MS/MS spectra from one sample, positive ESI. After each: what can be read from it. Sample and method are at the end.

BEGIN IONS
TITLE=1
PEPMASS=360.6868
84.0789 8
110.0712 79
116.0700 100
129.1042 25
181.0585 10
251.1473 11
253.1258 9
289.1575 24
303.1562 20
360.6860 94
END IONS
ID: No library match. No confident formula. Small ions: 116.0700 C5H10NO2+. RT = 96 s

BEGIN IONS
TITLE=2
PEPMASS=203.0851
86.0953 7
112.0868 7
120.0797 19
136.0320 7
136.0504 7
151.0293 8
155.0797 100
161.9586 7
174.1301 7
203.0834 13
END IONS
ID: The ion is C8H15N2O2S+. A better scan would help confirm this. Some main peaks are unassigned, so the spectrum may be mixed. RT = 59 s

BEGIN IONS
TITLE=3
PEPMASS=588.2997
174.0851 30
185.0560 17
187.1073 67 C8H15N2O3+
202.0811 52 C7H12N3O4+
240.1104 17
285.1177 52
303.1299 100
366.1731 24
384.1913 61 C21H26N3O4+
402.2027 22 C21H28N3O5+
END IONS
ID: Best ion formula, uncertain: C24H42N7O10+. A better scan would help confirm this. RT = 52 s

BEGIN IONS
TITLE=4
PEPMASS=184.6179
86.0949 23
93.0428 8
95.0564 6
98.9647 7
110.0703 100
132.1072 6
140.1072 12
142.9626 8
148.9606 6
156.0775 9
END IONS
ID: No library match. No confident formula. RT = 75 s

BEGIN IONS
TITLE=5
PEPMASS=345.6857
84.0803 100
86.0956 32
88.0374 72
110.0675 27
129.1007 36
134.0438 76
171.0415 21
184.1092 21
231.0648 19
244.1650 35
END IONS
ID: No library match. No confident formula. Small ions: 86.0956 C5H12N+, 84.0803 C5H10N+. Possible markers: 86.0956 (leucine or isoleucine immonium), 84.0803 (lysine or pipecolate immonium). RT = 66 s

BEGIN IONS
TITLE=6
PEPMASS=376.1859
116.0703 21 C5H10NO2+
131.0878 7
136.0505 8 C6H6N3O+
136.0739 27
233.1285 100 C13H17N2O2+
261.1220 97 C14H17N2O3+
262.1247 8
279.1332 31 C14H19N2O4+ (C5H7NO lost)
280.1346 9
376.1875 12 C19H26N3O5+ (precursor)
END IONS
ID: Likely Pro-Tyr-Pro, O=C(NC(Cc1ccc(O)cc1)C(=O)N1CCCC1C(=O)O)C1CCCN1 or a close isomer (C19H25N3O5, [M+H]+). RT = 71 s.
Structure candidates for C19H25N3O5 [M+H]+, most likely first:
  Pro-Tyr-Pro, O=C(NC(Cc1ccc(O)cc1)C(=O)N1CCCC1C(=O)O)C1CCCN1 (0.71)
  not listed (0.29)

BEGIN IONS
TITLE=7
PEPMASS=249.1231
91.0534 49 C7H7+
92.0563 18
114.0432 15
120.0806 62 C8H10N+
146.0567 17
175.0871 57 C10H11N2O+ (C3H6O2 lost)
175.1283 25
203.1169 100 C12H15N2O+ (CH2O2 lost)
231.1143 59
249.1243 33 C13H17N2O3+ (precursor)
END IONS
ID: Ion C13H17N2O3+, likely [M+H]+ of C13H16N2O3; structure open. RT = 87 s.
Structure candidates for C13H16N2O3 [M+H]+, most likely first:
  5-benzyl-3-(2-hydroxypropyl)imidazolidine-2,4-dione, CC(O)CN1C(=O)NC(Cc2ccccc2)C1=O (0.12)
  CCC=C(C)C1=CC(=O)N2C=CCC(=O)C2(O)N1 (in silico) (0.03)
  not listed (0.85)

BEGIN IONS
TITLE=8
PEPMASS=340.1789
86.0591 52 C4H8NO+
110.0702 100 C5H8N3+
120.0804 34 C8H10N+
130.0504 50
147.0743 40
155.0890 34
227.1060 25 C15H15O2+
244.1302 44 C13H16N4O+•
266.1234 57
323.1467 30
END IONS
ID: Likely Alogliptin, Cn1c(=O)cc(N2CCCC(N)C2)n(Cc2ccccc2C#N)c1=O or a close isomer (C18H21N5O2, [M+H]+). A better scan would help confirm this. RT = 57 s.
Structure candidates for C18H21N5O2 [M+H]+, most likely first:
  Alogliptin, Cn1c(=O)cc(N2CCCC(N)C2)n(Cc2ccccc2C#N)c1=O (0.42)
  not listed (0.58)

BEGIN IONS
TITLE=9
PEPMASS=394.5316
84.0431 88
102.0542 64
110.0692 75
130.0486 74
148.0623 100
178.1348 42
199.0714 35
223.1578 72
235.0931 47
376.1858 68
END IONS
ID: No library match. No confident formula. Small ions: 102.0542 C4H8NO2+. RT = 85 s

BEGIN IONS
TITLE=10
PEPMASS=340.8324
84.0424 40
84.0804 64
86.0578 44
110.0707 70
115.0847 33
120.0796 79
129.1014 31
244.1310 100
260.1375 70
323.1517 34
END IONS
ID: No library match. No confident formula. Small ions: 84.0804 C5H10N+. Possible markers: 84.0804 (lysine or pipecolate immonium). RT = 56 s

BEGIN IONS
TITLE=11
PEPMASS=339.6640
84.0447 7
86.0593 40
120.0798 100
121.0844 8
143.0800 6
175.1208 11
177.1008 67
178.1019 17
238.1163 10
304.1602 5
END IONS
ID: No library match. No confident formula. Small ions: 86.0593 C4H8NO+, 84.0447 C4H6NO+. RT = 63 s

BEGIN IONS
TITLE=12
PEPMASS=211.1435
84.0812 13 C5H10N+
86.0958 23 C5H12N+
98.0628 3
99.0859 3
129.0995 8
141.0654 3 C6H9N2O2+ (C5H10 lost)
147.1140 4
154.0727 11 C7H10N2O2+•
174.1289 3
211.1447 100 C11H19N2O2+ (precursor)
END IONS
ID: Ion C11H19N2O2+, likely [M+H]+ of C11H18N2O2; structure open. Class: Carboxylic acids and derivatives. RT = 70 s

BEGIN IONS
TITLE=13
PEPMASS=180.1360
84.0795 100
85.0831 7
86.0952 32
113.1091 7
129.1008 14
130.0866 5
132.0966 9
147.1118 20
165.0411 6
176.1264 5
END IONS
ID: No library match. No confident formula. Small ions: 86.0952 C5H12N+, 84.0795 C5H10N+. Possible markers: 86.0952 (leucine or isoleucine immonium), 84.0795 (lysine or pipecolate immonium). RT = 73 s

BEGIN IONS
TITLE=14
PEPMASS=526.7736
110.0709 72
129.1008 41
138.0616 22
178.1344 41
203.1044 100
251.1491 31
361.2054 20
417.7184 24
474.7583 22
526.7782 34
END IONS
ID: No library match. No confident formula. RT = 54 s

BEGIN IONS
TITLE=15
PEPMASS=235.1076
104.0632 14
110.0730 7
113.0351 9 C4H5N2O2+
120.0793 100 C8H10N+
162.0919 20 C10H12NO+ (C2H3NO2 lost)
187.0863 11 C11H11N2O+ (CH4O2 lost)
189.0960 7
207.1124 68 C11H15N2O2+ (CO lost)
208.1095 14
235.1083 85 C12H15N2O3+ (precursor)
END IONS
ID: [M+H]+ of C12H14N2O3; a weak lead is CYCLO(-PHE-SER), O=C1NC(Cc2ccccc2)C(=O)NC1CO or something close to it. Class: Carboxylic acids and derivatives. RT = 62 s.
Structure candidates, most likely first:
  CYCLO(-PHE-SER), O=C1NC(Cc2ccccc2)C(=O)NC1CO as [M+H]+ (0.58)
  Ser-phe, NC(CO)C(=O)NC(Cc1ccccc1)C(=O)O as [M+H-H2O]+ (0.06)
  not listed (0.36)

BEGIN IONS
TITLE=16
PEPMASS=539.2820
127.0882 40
155.0804 39 C7H11N2O2+
169.1344 10
215.1362 24
268.1278 15 C12H18N3O4+
385.2118 18 C22H29N2O4+
386.2062 13 C21H28N3O4+
482.2667 19
521.2623 9
539.2814 100 C24H39N6O8+ (precursor)
END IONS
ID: Ion C24H39N6O8+, likely [M+H]+ of C24H38N6O8; structure open. Class: Polypeptides. A better scan would help confirm this. RT = 82 s.
Structure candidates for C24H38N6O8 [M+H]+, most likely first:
  CC(C)C(NC(=O)C1CCCN1C(=O)CNC(=O)C1CC(O)CN1C(=O)C1CCCN1C(=O)CN)C(=O)O (in silico) (0.19)
  not listed (0.81)

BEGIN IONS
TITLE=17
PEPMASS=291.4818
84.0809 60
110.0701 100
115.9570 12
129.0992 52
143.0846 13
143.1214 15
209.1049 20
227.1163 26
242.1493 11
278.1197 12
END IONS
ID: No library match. No confident formula. Small ions: 84.0809 C5H10N+. Possible markers: 84.0809 (lysine or pipecolate immonium). RT = 65 s

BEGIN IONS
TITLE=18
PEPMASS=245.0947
84.0795 6 C5H10N+
120.0794 8 C8H10N+
129.1018 4
141.0655 10 C6H9N2O2+
147.1096 7
197.0913 100 C9H13N2O3+ (CH4S lost)
198.0960 5
217.1355 13
218.1341 4
245.0944 10 C10H17N2O3S+ (precursor)
END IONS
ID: [M+H]+ of C10H16N2O3S; a weak lead is CSCCC1NC(=O)C2CC(O)CN2C1=O or something close to it. Class: Carboxylic acids and derivatives. RT = 58 s.
Structure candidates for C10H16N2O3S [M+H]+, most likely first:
  CSCCC1NC(=O)C2CC(O)CN2C1=O (0.59)
  not listed (0.41)

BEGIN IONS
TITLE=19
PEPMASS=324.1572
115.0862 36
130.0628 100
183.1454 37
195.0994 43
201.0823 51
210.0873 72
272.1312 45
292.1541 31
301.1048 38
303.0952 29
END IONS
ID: Best ion formula, uncertain: C20H22NO3+. A better scan would help confirm this. Some main peaks are unassigned, so the spectrum may be mixed. RT = 56 s

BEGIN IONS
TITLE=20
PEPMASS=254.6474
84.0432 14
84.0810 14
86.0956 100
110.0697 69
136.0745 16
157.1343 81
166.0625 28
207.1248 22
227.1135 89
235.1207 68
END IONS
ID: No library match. No confident formula. RT = 81 s

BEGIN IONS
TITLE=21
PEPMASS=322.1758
120.0799 100 C8H10N+
120.1412 9
121.0766 8 C7H9N2+
219.1508 89
221.1624 7
223.1080 87 C11H15N2O3+ (C5H9NO lost)
224.1088 11
247.1443 30 C14H19N2O2+ (C2H5NO2 lost)
269.1251 7
312.1721 8
END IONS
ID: Likely Val-Phe-Gly, CC(C)C(N)C(=O)NC(Cc1ccccc1)C(=O)NCC(=O)O or a close isomer (C16H23N3O4, [M+H]+). Class: Polypeptides. RT = 76 s.
Structure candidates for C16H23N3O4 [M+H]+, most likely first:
  Val-Phe-Gly, CC(C)C(N)C(=O)NC(Cc1ccccc1)C(=O)NCC(=O)O (0.76)
  not listed (0.24)

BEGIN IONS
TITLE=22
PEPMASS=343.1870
84.0797 11 C5H10N+
110.0697 25 C5H8N3+
130.0637 59 C9H8N+
144.0787 9
155.0833 15
170.0590 20 C11H8NO+
240.1206 17
244.1644 15
284.1385 18 C16H18N3O2+ (CH5N3 lost)
343.1875 100 C17H23N6O2+ (precursor)
END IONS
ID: [M+H]+ of C17H22N6O2; a weak lead is NC(N)=NCCCC1NC(=O)C(Cc2c[nH]c3ccccc23)NC1=O or something close to it. Class: Indoles and derivatives. A better scan would help confirm this. RT = 60 s.
Structure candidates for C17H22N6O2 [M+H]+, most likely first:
  NC(N)=NCCCC1NC(=O)C(Cc2c[nH]c3ccccc23)NC1=O (0.57)
  not listed (0.43)

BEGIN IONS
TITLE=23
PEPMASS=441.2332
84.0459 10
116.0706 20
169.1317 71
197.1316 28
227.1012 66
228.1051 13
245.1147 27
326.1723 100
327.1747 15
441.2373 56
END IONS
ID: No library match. No confident formula. Small ions: 116.0706 C5H10NO2+. RT = 63 s

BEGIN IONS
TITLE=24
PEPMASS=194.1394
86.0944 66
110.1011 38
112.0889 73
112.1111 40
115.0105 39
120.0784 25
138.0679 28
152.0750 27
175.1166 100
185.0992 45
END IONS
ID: Best ion formula, uncertain: C8H20NO4+. A better scan would help confirm this. Some main peaks are unassigned, so the spectrum may be mixed. RT = 79 s

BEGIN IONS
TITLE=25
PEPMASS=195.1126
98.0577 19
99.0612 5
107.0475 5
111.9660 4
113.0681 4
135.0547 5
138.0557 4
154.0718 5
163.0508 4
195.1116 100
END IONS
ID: The ion is C10H15N2O2+. A better scan would help confirm this. RT = 53 s

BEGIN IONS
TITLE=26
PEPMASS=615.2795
129.1008 13
150.0573 11 C5H12NO2S+
240.1291 7 C6H18N5O5+
247.1106 69
286.1378 7
369.1774 17
370.1849 7
376.1516 7
466.2272 7
615.2794 100 C26H43N6O9S+ (precursor)
END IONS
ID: Ion C26H43N6O9S+, likely [M+H]+ of C26H42N6O9S; structure open. A better scan would help confirm this. RT = 95 s

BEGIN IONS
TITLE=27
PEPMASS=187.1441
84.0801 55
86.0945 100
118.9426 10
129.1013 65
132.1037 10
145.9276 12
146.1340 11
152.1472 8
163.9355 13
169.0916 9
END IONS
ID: The ion is C9H19N2O2+. A better scan would help confirm this. Some main peaks are unassigned, so the spectrum may be mixed. RT = 82 s

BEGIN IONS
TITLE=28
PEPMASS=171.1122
75.0518 2
84.0451 4 C4H6NO+ (C4H9NO lost)
86.0950 4 C5H12N+ (C3H3NO2 lost)
92.0591 2
97.0649 3 C6H9O+ (C2H6N2O lost)
114.0905 11 C6H12NO+ (C2H3NO lost)
126.0896 12
131.9292 3
143.1180 6 C7H15N2O+ (CO lost)
171.1126 100 C8H15N2O2+ (precursor)
END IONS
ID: Ion C8H15N2O2+, likely [M+H]+ of C8H14N2O2; structure open. Class: Carboxylic acids and derivatives. RT = 63 s

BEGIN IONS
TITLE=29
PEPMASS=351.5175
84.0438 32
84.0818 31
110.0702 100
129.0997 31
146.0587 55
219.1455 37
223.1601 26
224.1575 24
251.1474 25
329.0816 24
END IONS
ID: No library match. No confident formula. Small ions: 84.0438 C4H6NO+. Possible markers: 84.0438 (glutamate or glutamine fragment). RT = 54 s

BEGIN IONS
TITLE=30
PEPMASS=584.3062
127.0850 29
155.0831 29
268.1315 12
323.1111 7
410.2355 11
430.2249 25 C13H32N7O9+
438.2393 31
527.2798 12 C23H39N6O8+ (C2H3NO lost)
566.2871 13
584.3048 100 C25H42N7O9+ (precursor)
END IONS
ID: Ion C25H42N7O9+, likely [M+H]+ of C25H41N7O9; structure open. Class: Polypeptides. A better scan would help confirm this. RT = 90 s

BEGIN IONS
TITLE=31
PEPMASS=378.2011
116.0700 79 C5H10NO2+
136.0753 96 C8H10NO+
173.0856 13
230.1149 13
235.1466 100 C18H19+
263.1331 21
264.1405 15
292.1243 11
297.0576 13
315.0611 12
END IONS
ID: Ion C19H28N3O5+, likely [M+H]+ of C19H27N3O5; structure open. Class: Carboxylic acids and derivatives. RT = 96 s.
Structure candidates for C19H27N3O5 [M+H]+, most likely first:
  Tyr-Val-Pro, CC(C)C(NC(=O)C(N)Cc1ccc(O)cc1)C(=O)N1CCCC1C(=O)O (0.20)
  Val-Tyr-Pro, CC(C)C(N)C(=O)NC(Cc1ccc(O)cc1)C(=O)N1CCCC1C(=O)O (0.19)
  not listed (0.61)

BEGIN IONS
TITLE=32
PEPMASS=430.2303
86.0594 28 C4H8NO+
155.0791 11 C5H9N5O+•
157.0983 11
169.1299 15
171.0800 11 C12H11O+
254.1480 23 C12H20N3O3+
272.1658 20
302.1730 100
303.1724 7
344.6833 8
END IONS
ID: Ion C18H32N5O7+, likely [M+H]+ of C18H31N5O7; structure open. Class: Carboxylic acids and derivatives. A better scan would help confirm this. RT = 90 s.
Structure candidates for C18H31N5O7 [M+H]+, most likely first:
  CC(C)CC(NC(=O)CN)C(=O)N1CC(O)CC1C(=O)NCC(=O)NC(C)C(=O)O (in silico) (0.08)
  CCC(C)C(NC(=O)CN)C(=O)N1CC(O)CC1C(=O)NCC(=O)NC(C)C(=O)O (in silico) (0.03)
  not listed (0.89)

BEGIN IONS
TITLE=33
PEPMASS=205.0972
86.0913 8
91.0525 11
114.0422 8
120.0798 95 C8H10N+ (C3H3NO2 lost)
131.0405 8
132.0796 28 C9H10N+ (C2H3NO2 lost)
160.0748 7 C10H10NO+ (CH3NO lost)
177.1029 30 C10H13N2O+ (CO lost)
178.1079 8
205.0976 100 C11H13N2O2+ (precursor)
END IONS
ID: Ion C11H13N2O2+, likely [M+H]+ of C11H12N2O2; structure open. A better scan would help confirm this. RT = 80 s.
Structure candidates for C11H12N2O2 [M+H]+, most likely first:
  O=C1CNC(=O)C(Cc2ccccc2)N1 (0.38)
  5-benzyl-1,3-diazinane-4,6-dione, O=C1NCNC(=O)C1Cc1ccccc1 (0.03)
  not listed (0.59)

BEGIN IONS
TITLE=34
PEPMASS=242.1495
84.0464 7
86.0951 34 C5H12N+
120.0785 7
129.0666 5 C5H9N2O2+
197.1284 57 C10H17N2O2+ (CH3NO lost)
198.1315 7
217.1277 5
225.1238 100 C11H17N2O3+ (NH3 lost)
226.1391 6
242.1523 10
END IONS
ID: [M+H]+ of C11H19N3O3; a weak lead is CC(C)CC1NC(=O)C(CCC(N)=O)NC1=O or something close to it. Class: Carboxylic acids and derivatives. RT = 67 s.
Structure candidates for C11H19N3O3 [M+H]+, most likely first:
  CC(C)CC1NC(=O)C(CCC(N)=O)NC1=O (0.66)
  3-(5-butan-2-yl-3,6-dioxopiperazin-2-yl)propanamide, CCC(C)C1NC(=O)C(CCC(N)=O)NC1=O (in silico) (0.03)
  not listed (0.31)

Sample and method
Species named by the depositors: Homo sapiens
Instrument: maXis
Material: culture supernatant
Medium: brain heart infusion broth
Strain: Klebsiella oxytoca MIT 10-5249
Method: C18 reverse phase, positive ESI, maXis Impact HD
Extract: SPE, 100% methanol elution
Setting: aerobic
Study: HMP cultures full set
MassIVE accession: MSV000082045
